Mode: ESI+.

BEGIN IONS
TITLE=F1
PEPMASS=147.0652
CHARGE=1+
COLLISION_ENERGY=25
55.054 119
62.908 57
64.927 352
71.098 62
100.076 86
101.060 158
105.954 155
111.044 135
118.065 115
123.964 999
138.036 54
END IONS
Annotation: Main product ions: 111.044 C6H7O2+, 101.060 C5H9O2+, 55.054 C4H7+. Ion formula C6H11O4+; adduct and structure open. Some main peaks are unassigned, so the spectrum may be mixed. Retention 22.8 min.

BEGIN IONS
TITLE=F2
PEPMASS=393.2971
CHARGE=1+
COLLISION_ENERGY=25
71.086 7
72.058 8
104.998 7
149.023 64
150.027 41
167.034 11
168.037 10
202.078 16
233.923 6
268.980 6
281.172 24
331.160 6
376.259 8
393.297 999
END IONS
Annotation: Ion formula C22H42NaO4+; adduct and structure open. A better scan would help confirm this. Retention 22.9 min.

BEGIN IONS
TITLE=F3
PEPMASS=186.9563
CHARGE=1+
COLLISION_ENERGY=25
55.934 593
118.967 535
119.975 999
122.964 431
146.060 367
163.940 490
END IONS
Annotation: Reads as inorganic or metal-containing ion. Retention 23.0 min.

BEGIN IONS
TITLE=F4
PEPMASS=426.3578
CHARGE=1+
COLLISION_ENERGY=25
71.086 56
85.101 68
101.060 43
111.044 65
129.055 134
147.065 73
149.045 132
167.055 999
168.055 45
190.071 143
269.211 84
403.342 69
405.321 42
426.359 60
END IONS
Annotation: Reads as siloxane background ion. Retention 23.0 min.

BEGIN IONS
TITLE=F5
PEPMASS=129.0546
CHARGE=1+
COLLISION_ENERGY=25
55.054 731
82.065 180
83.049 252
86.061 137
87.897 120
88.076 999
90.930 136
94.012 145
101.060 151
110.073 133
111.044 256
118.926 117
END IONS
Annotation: Ion formula C6H9O3+; adduct and structure open. Possibly formed in the source. Some main peaks are unassigned, so the spectrum may be mixed. Retention 23.3 min.

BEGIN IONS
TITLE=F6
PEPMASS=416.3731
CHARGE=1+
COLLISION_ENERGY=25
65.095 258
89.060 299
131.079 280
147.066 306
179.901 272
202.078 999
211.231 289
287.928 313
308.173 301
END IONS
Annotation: Ion formula probably C24H50NO4+. Retention 23.4 min.

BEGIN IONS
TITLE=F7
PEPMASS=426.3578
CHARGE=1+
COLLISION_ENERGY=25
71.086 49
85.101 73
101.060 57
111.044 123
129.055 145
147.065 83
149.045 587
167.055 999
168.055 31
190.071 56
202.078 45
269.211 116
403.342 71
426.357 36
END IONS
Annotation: Reads as siloxane background ion. Retention 23.4 min.

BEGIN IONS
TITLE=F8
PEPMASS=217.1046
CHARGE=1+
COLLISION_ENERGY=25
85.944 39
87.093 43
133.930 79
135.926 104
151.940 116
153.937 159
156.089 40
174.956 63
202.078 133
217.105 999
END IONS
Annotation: Reads as inorganic or metal-containing ion. Retention 23.7 min.

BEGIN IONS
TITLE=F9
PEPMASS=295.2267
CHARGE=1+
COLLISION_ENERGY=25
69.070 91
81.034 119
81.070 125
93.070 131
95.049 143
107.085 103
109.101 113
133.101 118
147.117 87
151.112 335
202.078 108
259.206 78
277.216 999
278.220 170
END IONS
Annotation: A weak lead: FA 18:3;O, C18H30O3, [M+H]+. Retention 24.0 min.

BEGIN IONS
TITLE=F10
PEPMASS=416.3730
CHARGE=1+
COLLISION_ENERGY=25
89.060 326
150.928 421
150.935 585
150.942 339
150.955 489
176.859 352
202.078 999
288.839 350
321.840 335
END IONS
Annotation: Ion formula probably C24H50NO4+. Some main peaks are unassigned, so the spectrum may be mixed. Retention 24.1 min.

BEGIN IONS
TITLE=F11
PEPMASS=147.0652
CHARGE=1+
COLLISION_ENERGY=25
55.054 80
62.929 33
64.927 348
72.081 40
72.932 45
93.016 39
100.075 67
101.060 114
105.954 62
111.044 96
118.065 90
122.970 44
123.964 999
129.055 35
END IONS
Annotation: Ion formula C6H11O4+; adduct and structure open. Some main peaks are unassigned, so the spectrum may be mixed. Retention 24.2 min.

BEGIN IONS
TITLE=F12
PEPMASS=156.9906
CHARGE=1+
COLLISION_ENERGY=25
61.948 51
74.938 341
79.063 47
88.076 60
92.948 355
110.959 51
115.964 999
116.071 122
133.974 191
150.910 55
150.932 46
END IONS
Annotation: Reads as inorganic or metal-containing ion. Retention 24.2 min.

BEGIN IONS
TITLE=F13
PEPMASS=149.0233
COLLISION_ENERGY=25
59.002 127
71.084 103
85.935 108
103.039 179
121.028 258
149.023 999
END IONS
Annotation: Ion formula probably C8H5O3+. Possibly formed in the source. Retention 24.3 min.

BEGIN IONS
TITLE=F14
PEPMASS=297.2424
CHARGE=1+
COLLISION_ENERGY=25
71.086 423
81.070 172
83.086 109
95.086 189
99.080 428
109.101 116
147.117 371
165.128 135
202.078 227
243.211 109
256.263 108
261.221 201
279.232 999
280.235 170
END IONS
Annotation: Assigned ions: 279.232 C18H31O2+, 99.080 C6H11O+, 71.086 C5H11+. A weak lead: FA 18:2;O, C18H32O3, [M+H]+. Retention 24.5 min.

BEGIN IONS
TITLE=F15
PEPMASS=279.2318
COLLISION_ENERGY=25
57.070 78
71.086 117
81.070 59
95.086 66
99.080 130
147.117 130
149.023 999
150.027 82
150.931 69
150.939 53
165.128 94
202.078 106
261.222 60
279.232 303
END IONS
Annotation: Ion formula C18H31O2+; adduct and structure open. A better scan would help confirm this. Some main peaks are unassigned, so the spectrum may be mixed. Retention 24.5 min.

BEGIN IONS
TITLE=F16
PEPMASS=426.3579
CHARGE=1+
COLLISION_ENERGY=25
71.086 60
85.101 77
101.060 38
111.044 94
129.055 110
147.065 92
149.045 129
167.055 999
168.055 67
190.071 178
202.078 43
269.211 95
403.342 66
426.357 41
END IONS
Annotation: Reads as siloxane background ion. Retention 24.7 min.

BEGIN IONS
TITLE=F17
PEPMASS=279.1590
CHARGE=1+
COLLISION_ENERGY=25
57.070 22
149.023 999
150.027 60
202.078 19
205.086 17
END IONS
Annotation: [M+H]+ of C16H22O4; a weak lead is Dibutyl phthalate, CCCCOC(=O)c1ccccc1C(=O)OCCCC or something close to it. Retention 24.8 min.
Chance of each structure for C16H22O4 [M+H]+: Dibutyl phthalate, CCCCOC(=O)c1ccccc1C(=O)OCCCC: 41%; Butyl isobutyl phthalate, CCCCOC(=O)c1ccccc1C(=O)OCC(C)C: 8%; Octyl hydrogen phthalate, CCCCCCCCOC(=O)c1ccccc1C(=O)O: 8%; Diisobutyl phthalate, CC(C)COC(=O)c1ccccc1C(=O)OCC(C)C: 3%; other: 40%

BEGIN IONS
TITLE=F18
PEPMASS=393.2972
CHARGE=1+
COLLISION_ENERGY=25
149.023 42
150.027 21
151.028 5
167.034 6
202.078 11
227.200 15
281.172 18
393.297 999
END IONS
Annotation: Ion formula C22H42NaO4+; adduct and structure open. Retention 24.8 min.

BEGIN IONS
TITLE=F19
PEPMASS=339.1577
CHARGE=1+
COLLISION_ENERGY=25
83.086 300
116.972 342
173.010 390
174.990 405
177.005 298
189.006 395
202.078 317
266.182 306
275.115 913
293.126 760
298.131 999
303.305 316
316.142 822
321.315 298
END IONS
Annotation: Small ions: 83.086 C6H11+. Retention 24.8 min.

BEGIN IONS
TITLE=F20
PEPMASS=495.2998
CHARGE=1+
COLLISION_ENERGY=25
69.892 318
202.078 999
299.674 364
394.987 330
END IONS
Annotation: Likely Cc1ccc(-c2ccc3c(c2)C=C(C(=O)Nc2ccc(C[N+](C)(C)C4CCOCC4)cc2)CCC3)cc1 (C33H39N2O2, [M]+). Some main peaks are unassigned, so the spectrum may be mixed. Retention 24.9 min.

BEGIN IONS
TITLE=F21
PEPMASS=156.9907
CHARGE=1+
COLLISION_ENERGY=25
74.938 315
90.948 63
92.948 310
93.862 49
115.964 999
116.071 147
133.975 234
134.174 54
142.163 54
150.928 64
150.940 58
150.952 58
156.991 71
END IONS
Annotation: Reads as inorganic or metal-containing ion. Retention 25.0 min.

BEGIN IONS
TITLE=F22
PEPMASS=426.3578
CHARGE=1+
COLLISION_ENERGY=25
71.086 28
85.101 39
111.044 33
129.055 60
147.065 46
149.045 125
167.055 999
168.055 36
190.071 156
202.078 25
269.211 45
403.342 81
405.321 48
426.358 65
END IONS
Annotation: Reads as siloxane background ion. Retention 25.3 min.

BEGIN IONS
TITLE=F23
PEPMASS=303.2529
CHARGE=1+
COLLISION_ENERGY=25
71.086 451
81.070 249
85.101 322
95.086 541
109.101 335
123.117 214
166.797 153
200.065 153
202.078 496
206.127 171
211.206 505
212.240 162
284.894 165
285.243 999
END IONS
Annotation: Fragment formulas: 285.243 C17H33O3+, 211.206 C14H27O+, 95.086 C7H11+, 71.086 C5H11+. A weak lead: MG 14:0, C17H34O4, [M+H]+. Retention 25.4 min.

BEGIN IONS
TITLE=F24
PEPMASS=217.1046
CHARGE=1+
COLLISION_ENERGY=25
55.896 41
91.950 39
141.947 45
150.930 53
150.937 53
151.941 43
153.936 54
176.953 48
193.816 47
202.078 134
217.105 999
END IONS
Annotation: Reads as inorganic or metal-containing ion. A better scan would help confirm this. Retention 25.7 min.

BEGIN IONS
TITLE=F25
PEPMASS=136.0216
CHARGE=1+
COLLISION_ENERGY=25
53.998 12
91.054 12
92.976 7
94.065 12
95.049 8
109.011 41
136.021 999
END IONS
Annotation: Ion formula C7H6NS+; adduct and structure open. Retention 25.8 min.

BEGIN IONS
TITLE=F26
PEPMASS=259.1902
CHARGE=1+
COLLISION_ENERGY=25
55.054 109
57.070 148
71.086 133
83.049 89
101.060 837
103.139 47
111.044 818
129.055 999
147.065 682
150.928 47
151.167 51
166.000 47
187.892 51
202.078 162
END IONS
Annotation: Likely Mono(2-ethylhexyl) adipate, CCCCC(CC)COC(=O)CCCCC(=O)O or a close isomer (C14H26O4, [M+H]+). Retention 25.9 min.
Chance of each structure for C14H26O4 [M+H]+: Mono(2-ethylhexyl) adipate, CCCCC(CC)COC(=O)CCCCC(=O)O: 20%; Diisobutyl adipate, CC(C)COC(=O)CCCCC(=O)OCC(C)C: 4%; other: 76%

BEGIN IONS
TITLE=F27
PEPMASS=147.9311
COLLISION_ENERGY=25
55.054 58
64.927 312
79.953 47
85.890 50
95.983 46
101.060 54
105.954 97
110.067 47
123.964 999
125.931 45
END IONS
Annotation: No annotation. Retention 26.1 min.

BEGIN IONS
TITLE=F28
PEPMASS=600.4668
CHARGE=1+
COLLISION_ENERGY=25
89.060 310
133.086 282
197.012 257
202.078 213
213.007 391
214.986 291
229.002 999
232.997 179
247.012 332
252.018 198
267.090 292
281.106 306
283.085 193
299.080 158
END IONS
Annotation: Ion formula probably C30H66NO10+. This spectrum alone may not be enough to confirm it. Retention 26.1 min.

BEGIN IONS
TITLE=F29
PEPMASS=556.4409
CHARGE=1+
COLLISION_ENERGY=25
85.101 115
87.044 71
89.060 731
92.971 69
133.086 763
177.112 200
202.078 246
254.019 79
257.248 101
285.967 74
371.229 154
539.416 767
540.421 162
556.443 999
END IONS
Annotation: [M+NH4]+ of C28H58O9; a weak lead is Octaethylene glycol monododecyl ether, CCCCCCCCCCCCOCCOCCOCCOCCOCCOCCOCCOCCO or something close to it. Retention 26.2 min.
Chance of each structure for C28H58O9 [M+NH4]+: Octaethylene glycol monododecyl ether, CCCCCCCCCCCCOCCOCCOCCOCCOCCOCCOCCOCCO: 54%; other: 46%

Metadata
Organism: Homo sapiens
MS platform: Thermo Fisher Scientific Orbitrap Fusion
Clinical group: maternal vitamin D deficient (25-D <20 ng/mL)
Material: breast milk
Extract: methanol
Sample: vitamin d status: Low; chromatography: Reversed phase; Phenomenex Luna C18 (100 mm x 1 mm, 3-micron, 100 angstrom Pore); sample source: Maternal Breast Milk MS Ionization
Project: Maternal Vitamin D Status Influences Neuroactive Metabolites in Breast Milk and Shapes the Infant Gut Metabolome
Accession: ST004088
